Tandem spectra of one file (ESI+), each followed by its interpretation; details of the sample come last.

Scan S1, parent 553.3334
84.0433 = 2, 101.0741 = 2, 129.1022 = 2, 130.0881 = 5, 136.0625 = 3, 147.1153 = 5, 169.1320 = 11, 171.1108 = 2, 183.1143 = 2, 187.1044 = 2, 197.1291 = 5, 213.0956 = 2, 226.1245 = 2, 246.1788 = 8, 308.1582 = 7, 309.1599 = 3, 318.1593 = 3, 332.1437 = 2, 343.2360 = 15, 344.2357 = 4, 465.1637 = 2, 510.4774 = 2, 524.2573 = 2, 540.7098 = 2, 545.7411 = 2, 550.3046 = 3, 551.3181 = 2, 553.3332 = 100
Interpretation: Fragments with one fitting formula: 147.1153 C11H15+, 129.1022 C6H13N2O+, 84.0433 C4H6NO+. Often a marker: 84.0433 (glutamate or glutamine fragment); isomers are possible. No confident formula. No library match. Retention 3.8 min.

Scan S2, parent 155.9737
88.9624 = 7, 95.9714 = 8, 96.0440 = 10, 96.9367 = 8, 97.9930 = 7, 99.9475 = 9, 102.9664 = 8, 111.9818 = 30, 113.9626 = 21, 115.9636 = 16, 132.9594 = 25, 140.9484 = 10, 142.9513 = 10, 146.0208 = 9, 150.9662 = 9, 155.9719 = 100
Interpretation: Reads as inorganic or metal-containing ion. A better scan would help confirm this. Estimated probability 0.77. Retention 4.0 min.

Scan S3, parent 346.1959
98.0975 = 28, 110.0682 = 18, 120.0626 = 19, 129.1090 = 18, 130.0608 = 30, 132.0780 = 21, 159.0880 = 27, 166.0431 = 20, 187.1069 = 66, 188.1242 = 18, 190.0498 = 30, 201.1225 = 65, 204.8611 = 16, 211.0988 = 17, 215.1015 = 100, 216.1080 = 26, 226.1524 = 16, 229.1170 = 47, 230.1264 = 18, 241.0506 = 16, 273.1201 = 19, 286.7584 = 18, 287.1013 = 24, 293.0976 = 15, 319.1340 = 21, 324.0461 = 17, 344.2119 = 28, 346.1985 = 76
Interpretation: Formula candidates: C15H28N3O6+ 0.09. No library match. Retention 3.9 min.

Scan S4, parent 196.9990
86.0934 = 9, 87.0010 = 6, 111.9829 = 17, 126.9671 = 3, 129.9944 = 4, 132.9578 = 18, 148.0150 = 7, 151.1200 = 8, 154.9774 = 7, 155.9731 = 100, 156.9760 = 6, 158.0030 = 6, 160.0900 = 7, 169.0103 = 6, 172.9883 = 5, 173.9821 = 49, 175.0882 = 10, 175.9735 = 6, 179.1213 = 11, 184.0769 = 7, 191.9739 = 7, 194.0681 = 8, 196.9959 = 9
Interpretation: Reads as inorganic or metal-containing ion. Estimated probability 0.80. Retention 3.9 min.

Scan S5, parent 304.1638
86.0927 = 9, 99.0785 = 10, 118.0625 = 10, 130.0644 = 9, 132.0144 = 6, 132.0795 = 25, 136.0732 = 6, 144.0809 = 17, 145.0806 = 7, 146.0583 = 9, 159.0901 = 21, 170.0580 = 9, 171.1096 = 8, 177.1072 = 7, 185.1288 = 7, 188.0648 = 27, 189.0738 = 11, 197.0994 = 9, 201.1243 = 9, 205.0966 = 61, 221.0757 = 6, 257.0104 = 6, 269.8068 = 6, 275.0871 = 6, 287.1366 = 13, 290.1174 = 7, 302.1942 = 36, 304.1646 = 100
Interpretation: [M+H]+ of C16H21N3O3; probably Val-trp, CC(C)C(N)C(=O)NC(Cc1c[nH]c2ccccc12)C(=O)O or a near isomer. Class: Carboxylic acids and derivatives. Estimated probability 0.75. Retention 3.8 min.
Peak formulas, by exact mass: 130.0644: C9H8N+ (C7H14N2O3 lost) | 132.0795: C9H10N+ (C7H12N2O3 lost) | 146.0583: C9H8NO+ (C7H14N2O2 lost) | 159.0901: C10H11N2+ (C6H11NO3 lost) | 170.0580: C11H8NO+ (C5H14N2O2 lost) | 201.1243: C12H15N3+• | 205.0966: C11H13N2O2+ (C5H9NO lost) | 287.1366: C16H19N2O3+ (NH3 lost) | 304.1646: C16H22N3O3+ precursor
Ranked candidates for C16H21N3O3 [M+H]+: Val-trp, CC(C)C(N)C(=O)NC(Cc1c[nH]c2ccccc12)C(=O)O, p=0.32 | 2-(2-aminopentanoylamino)-3-(1H-indol-3-yl)propanoic acid, CCCC(N)C(=O)NC(Cc1c[nH]c2ccccc12)C(=O)O, p=0.18 | tryptophylvaline, CC(C)C(NC(=O)C(N)Cc1c[nH]c2ccccc12)C(=O)O, p=0.06 | not listed, p=0.44

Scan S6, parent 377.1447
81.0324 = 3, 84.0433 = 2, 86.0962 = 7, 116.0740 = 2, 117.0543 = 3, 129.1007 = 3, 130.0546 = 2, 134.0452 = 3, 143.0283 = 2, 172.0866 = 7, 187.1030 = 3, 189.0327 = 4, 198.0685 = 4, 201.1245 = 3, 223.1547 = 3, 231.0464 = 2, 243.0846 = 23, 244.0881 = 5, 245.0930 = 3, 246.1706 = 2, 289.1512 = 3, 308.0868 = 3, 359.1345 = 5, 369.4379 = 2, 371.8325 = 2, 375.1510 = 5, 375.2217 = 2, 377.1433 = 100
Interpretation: Likely Riboflavin, Cc1cc2nc3c(=O)[nH]c(=O)nc-3n(CC(O)C(O)C(O)CO)c2cc1C (C17H20N4O6, [M+H]+). Class: Pteridines and derivatives. Estimated probability 0.78. Retention 3.9 min.
Peak formulas, by exact mass: 81.0324: C5H5O+ | 84.0433: C4H6NO+ | 86.0962: C5H12N+ | 117.0543: C5H9O3+ | 129.1007: C6H13N2O+ | 172.0866: C10H10N3+ | 201.1245: C12H15N3+• | 245.0930: C16H11N3+• | 289.1512: C16H21N2O3+ (CN2O3 lost) | 308.0868: C13H14N3O6+ (C4H7N lost) | 359.1345: C17H19N4O5+ (H2O lost) | 377.1433: C17H21N4O6+ precursor
Ranked candidates for C17H20N4O6 [M+H]+: Riboflavin, Cc1cc2nc3c(=O)[nH]c(=O)nc-3n(CC(O)C(O)C(O)CO)c2cc1C, p=0.78 | Cc1cc2nc3[nH]c(=O)n(CC(O)C(O)C(O)CO)c(=O)c3nc2cc1C, p=0.06 | Cc1cccc2c1nc1c(=O)n(C)c(=O)nc-1n2CC(O)C(O)C(O)CO, p=0.04 | Cc1cc2nc(-c3nnco3)c(=O)n(CC(O)C(O)C(O)CO)c2cc1C, p=0.04 | not listed, p=0.08

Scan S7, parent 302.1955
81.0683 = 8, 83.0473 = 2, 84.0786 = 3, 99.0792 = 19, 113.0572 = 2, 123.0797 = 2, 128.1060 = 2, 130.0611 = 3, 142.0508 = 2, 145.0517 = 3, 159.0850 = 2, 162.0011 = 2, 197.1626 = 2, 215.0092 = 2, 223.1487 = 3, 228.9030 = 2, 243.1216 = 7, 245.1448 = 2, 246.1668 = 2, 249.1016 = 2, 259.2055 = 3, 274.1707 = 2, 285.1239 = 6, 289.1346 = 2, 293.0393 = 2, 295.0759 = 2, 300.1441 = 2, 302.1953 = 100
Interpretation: Tentative composition C15H28NO5+. Estimated probability 0.60. Retention 4.0 min.
Peak formulas, by exact mass: 81.0683: C6H9+ | 99.0792: C6H11O+ | 123.0797: C8H11O+ (C7H17NO4 lost) | 128.1060: C7H14NO+ (C8H14O4 lost) | 145.0517: C9H7NO+• | 243.1216: C12H19O5+ (C3H9N lost) | 246.1668: C12H24NO4+ (C3H4O lost) | 302.1953: C15H28NO5+ precursor

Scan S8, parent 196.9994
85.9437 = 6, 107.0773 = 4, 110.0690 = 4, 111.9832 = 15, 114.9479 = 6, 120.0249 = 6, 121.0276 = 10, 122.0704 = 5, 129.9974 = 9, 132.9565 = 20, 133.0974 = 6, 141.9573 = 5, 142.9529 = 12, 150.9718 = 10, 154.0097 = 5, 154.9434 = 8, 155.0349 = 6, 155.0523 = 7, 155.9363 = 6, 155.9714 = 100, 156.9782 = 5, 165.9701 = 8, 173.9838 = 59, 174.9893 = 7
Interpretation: Reads as inorganic or metal-containing ion. Estimated probability 0.80. Retention 3.9 min.

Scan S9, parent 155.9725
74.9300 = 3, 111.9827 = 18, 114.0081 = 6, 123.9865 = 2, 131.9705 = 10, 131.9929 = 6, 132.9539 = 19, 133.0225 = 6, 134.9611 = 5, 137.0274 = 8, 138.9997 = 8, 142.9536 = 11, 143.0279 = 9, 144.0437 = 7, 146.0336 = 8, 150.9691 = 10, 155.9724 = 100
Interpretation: Reads as inorganic or metal-containing ion. A better scan would help confirm this. Estimated probability 0.68. Retention 3.9 min.

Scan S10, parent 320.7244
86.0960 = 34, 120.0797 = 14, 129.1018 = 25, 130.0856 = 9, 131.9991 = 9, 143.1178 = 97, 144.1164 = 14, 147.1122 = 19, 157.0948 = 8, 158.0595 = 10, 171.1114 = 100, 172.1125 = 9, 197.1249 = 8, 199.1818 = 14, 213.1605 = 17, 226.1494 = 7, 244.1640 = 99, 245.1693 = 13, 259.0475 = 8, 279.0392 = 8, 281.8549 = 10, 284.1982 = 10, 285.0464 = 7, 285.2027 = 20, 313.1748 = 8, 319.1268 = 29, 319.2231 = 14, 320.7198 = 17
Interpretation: Fragments with one fitting formula: 120.0797 C8H10N+, 86.0960 C5H12N+. Often a marker: 86.0960 (leucine or isoleucine immonium); isomers are possible. No confident formula. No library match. Retention 4.0 min.

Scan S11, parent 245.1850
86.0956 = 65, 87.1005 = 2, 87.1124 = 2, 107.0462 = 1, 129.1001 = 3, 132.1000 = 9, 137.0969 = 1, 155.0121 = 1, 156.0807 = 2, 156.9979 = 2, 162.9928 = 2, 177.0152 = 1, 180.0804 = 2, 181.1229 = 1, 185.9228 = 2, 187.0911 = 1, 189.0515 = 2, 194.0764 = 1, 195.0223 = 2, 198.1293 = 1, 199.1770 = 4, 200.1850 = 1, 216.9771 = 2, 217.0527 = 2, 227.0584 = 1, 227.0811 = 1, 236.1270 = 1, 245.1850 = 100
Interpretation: Likely formula C12H24N2O3 ([M+H]+, ion C12H25N2O3+). Class: Carboxylic acids and derivatives. A better scan would help confirm this. Estimated probability 0.85. Retention 3.9 min.
Peak formulas, by exact mass: 86.0956: C5H12N+ (C7H13NO3 lost) | 132.1000: C6H14NO2+ (C6H11NO lost) | 245.1850: C12H25N2O3+ precursor
Ranked candidates for C12H24N2O3 [M+H]+: Leucylleucine, CC(C)CC(N)C(=O)NC(CC(C)C)C(=O)O, p=0.21 | H-Leu-Ile-OH, CCC(C)C(NC(=O)C(N)CC(C)C)C(=O)O, p=0.09 | not listed, p=0.70

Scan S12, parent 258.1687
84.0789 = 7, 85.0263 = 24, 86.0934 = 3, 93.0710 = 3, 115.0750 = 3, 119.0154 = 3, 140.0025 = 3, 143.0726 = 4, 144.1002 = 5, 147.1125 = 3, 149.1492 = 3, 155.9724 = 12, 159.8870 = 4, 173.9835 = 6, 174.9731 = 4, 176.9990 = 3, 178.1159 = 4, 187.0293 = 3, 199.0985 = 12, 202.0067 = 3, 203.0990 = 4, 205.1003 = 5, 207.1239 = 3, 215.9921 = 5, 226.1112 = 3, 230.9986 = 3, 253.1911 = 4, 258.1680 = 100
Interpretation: Tentative composition C13H24NO4+. Retention 3.8 min.

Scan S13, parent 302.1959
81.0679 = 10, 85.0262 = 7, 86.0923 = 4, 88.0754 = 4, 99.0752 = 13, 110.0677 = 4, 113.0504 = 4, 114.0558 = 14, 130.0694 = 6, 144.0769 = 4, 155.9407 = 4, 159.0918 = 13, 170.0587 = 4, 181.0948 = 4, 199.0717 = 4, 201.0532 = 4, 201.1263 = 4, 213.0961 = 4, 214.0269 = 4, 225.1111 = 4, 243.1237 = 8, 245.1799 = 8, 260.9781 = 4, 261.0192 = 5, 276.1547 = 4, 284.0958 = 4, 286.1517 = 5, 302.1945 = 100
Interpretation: Tentative composition C15H28NO5+. A better scan would help confirm this. Retention 3.9 min.

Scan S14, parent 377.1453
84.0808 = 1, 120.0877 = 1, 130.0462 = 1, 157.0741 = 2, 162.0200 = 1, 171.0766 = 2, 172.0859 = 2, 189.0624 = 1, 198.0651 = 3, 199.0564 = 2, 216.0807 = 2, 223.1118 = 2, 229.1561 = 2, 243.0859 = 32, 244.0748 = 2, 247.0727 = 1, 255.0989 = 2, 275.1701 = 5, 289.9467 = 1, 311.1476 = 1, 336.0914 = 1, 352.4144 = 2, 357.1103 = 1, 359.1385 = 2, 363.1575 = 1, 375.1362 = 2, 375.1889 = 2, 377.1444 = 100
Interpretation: Likely Riboflavin, Cc1cc2nc3c(=O)[nH]c(=O)nc-3n(CC(O)C(O)C(O)CO)c2cc1C (C17H20N4O6, [M+H]+). Estimated probability 0.78. Retention 4.0 min.
Peak formulas, by exact mass: 157.0741: C10H9N2+ | 172.0859: C10H10N3+ | 198.0651: C11H8N3O+ (C6H13NO5 lost) | 377.1444: C17H21N4O6+ precursor
Ranked candidates for C17H20N4O6 [M+H]+: Riboflavin, Cc1cc2nc3c(=O)[nH]c(=O)nc-3n(CC(O)C(O)C(O)CO)c2cc1C, p=0.78 | Cc1cc2nc3[nH]c(=O)n(CC(O)C(O)C(O)CO)c(=O)c3nc2cc1C, p=0.06 | Cc1ccc2c(nc3c(=O)[nH]c(=O)nc-3n2CC(O)C(O)C(O)CO)c1C, p=0.05 | not listed, p=0.11

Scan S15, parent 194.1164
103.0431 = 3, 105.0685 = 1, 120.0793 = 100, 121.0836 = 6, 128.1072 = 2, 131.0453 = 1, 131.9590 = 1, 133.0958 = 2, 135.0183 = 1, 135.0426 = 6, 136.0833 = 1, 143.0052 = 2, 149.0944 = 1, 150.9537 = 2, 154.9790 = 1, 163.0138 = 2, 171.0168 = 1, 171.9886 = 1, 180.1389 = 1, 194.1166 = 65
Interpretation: The ion is C11H16NO2+. A better scan would help confirm this. Estimated probability 0.98. Retention 4.0 min.
Peak formulas, by exact mass: 120.0793: C8H10N+ (C3H6O2 lost) | 135.0426: C8H7O2+ (C3H9N lost) | 194.1166: C11H16NO2+ precursor

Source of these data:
Source: Mus musculus
Instrument: maXis
Study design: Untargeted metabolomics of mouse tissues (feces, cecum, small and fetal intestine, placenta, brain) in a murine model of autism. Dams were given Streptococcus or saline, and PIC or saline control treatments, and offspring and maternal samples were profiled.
Dataset: CalTech murine model autism study
Accession: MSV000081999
